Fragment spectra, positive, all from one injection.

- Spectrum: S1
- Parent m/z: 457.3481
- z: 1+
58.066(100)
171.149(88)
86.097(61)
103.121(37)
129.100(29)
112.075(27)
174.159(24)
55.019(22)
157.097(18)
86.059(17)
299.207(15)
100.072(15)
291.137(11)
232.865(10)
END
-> Small ions: 174.159 C8H20N3O+, 86.097 C5H12N+, 58.066 C3H8N+, 55.019 C3H3O+. Commonly read as 86.097 (leucine or isoleucine immonium), though other structures fit. Observed at 66 s.

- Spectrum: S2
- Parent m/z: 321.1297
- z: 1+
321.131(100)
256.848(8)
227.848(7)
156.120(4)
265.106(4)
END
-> Best ion formula, uncertain: C15H22NaO6+. A better scan would help confirm this. Observed at 67 s.

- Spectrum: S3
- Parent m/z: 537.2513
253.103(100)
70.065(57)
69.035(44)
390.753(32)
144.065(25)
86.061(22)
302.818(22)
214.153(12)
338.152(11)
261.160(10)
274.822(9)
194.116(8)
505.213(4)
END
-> Small ions: 144.065 C6H10NO3+, 86.061 C4H8NO+, 70.065 C4H8N+. Commonly read as 70.065 (proline immonium), though other structures fit. Observed at 65 s.

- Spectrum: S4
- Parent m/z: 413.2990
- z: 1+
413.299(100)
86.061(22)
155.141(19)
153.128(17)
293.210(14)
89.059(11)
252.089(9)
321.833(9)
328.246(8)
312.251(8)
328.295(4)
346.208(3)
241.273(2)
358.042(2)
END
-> Small ions: 89.059 C4H9O2+, 86.061 C4H8NO+. Commonly read as 89.059 (polyethylene glycol unit), though other structures fit. Observed at 68 s.

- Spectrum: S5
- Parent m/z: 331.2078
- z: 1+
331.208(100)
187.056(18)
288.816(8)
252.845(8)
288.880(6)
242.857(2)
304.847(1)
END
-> Best ion formula, uncertain: C15H32NaO6+. Another ion of the same compound would help confirm this. Observed at 88 s.

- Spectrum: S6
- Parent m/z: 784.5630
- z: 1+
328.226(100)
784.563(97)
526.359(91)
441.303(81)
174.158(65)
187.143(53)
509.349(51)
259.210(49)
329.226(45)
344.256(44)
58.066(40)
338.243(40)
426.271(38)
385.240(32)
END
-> Small ions: 58.066 C3H8N+. Observed at 88 s.

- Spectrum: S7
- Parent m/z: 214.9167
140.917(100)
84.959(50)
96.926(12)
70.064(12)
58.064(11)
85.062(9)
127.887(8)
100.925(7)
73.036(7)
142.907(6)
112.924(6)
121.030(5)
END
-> Reads as inorganic or metal-containing ion. (p = 0.80). Observed at 84 s.

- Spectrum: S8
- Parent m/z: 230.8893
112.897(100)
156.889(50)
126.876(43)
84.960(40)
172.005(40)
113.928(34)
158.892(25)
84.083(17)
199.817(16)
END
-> Reads as inorganic or metal-containing ion. (p = 0.65). Observed at 91 s.

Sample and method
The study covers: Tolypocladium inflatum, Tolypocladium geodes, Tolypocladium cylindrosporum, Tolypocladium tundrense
Acquired on: 6545 Q-TOF LC/MS
Preparation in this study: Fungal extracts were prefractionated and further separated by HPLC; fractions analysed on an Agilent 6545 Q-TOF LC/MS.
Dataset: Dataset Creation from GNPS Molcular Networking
